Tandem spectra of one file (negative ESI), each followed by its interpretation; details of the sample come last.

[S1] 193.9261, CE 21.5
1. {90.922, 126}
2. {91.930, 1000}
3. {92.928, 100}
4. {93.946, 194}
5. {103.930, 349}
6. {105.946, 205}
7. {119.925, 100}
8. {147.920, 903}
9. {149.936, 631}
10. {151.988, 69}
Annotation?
Likely inorganic or metal-containing ion. Estimated probability 0.80. Retention time: 22.1 min.

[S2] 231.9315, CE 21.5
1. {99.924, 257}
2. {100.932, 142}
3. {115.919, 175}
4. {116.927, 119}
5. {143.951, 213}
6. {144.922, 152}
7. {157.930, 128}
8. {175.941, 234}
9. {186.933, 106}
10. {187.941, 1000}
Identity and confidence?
Likely inorganic or metal-containing ion. Estimated probability 0.80. Retention time: 22.1 min.

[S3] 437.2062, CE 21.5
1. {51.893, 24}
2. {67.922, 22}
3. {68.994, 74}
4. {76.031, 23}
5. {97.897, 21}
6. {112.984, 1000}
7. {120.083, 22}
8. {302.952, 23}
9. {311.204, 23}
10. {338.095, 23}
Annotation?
Best ion formula, uncertain: C23H30N2NaO5-. Another ion of the same compound would help confirm this. Retention time: 22.1 min.

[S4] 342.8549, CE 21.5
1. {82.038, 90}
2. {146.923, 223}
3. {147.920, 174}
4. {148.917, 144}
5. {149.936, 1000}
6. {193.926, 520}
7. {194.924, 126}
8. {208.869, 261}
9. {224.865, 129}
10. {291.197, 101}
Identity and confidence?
Likely inorganic or metal-containing ion. Estimated probability 0.80. Retention time: 22.1 min.

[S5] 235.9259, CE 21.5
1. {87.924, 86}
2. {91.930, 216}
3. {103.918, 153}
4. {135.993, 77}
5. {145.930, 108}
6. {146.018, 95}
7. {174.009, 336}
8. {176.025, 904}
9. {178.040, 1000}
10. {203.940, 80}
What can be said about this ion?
Likely inorganic or metal-containing ion. Estimated probability 0.80. Retention time: 22.1 min.

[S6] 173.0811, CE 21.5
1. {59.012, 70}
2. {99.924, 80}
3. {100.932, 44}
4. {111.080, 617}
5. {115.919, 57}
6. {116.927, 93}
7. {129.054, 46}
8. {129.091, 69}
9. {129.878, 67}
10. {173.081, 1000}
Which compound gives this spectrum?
Likely inorganic or metal-containing ion. A better scan would help confirm this. Estimated probability 0.78. Retention time: 22.1 min.

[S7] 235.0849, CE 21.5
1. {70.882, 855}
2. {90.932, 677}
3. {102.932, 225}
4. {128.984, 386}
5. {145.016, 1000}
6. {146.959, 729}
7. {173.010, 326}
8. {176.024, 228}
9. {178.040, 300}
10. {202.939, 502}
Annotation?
Likely inorganic or metal-containing ion. A better scan would help confirm this. Estimated probability 0.78. Retention time: 22.1 min.

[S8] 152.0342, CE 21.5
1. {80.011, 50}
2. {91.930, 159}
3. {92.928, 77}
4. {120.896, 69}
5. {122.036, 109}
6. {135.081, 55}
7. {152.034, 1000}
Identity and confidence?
Likely inorganic or metal-containing ion. A better scan would help confirm this. Estimated probability 0.78. Retention time: 22.2 min.

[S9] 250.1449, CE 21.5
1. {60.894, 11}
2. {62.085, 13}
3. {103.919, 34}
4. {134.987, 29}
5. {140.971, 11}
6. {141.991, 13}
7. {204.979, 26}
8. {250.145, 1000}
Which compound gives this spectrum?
Likely inorganic or metal-containing ion. A better scan would help confirm this. Estimated probability 0.78. Retention time: 22.2 min.

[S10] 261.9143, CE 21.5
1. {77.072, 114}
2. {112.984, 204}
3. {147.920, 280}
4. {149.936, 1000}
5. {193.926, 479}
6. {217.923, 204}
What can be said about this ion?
Likely inorganic or metal-containing ion. Estimated probability 0.80. Retention time: 22.2 min.

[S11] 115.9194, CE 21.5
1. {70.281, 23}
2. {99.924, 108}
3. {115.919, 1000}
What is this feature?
Likely inorganic or metal-containing ion. A better scan would help confirm this. Estimated probability 0.78. Retention time: 22.2 min.

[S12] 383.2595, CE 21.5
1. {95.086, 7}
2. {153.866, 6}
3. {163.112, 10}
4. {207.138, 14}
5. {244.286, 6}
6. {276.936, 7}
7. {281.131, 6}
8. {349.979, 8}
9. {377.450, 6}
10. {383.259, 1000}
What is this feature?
Best ion formula, uncertain: C25H35O3-. Retention time: 22.2 min.

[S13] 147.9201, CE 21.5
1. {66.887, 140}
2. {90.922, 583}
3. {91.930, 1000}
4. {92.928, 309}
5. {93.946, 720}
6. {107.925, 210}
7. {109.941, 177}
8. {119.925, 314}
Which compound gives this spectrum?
Likely inorganic or metal-containing ion. Estimated probability 0.80. Retention time: 22.2 min.

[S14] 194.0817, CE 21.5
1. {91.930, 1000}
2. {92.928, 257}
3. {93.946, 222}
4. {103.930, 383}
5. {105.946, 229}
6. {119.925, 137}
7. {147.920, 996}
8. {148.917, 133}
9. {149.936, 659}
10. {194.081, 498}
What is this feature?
Likely inorganic or metal-containing ion. Estimated probability 0.80. The spectrum may be mixed. Retention time: 22.3 min.

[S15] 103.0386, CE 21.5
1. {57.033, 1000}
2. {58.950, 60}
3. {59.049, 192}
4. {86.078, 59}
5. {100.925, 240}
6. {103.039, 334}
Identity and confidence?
Neutral losses: CH2O2 to 57.033. No confident formula. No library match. The spectrum may be mixed. Retention time: 22.3 min.

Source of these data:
Source: Solanum lycopersicum
MS platform: Thermo Q Exactive Plus Orbitrap
Preparation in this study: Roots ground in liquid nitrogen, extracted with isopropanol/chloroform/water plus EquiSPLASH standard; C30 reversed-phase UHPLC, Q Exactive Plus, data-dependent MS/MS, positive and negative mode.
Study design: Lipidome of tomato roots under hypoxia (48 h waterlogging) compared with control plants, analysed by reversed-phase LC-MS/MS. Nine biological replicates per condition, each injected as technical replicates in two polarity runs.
Sample metadata: method: C30 reversed phase, negative mode; treatment: control (no waterlogging); material: roots; extract: isopropanol/chloroform/methanol lipid extraction; strain: Moneymaker
Project: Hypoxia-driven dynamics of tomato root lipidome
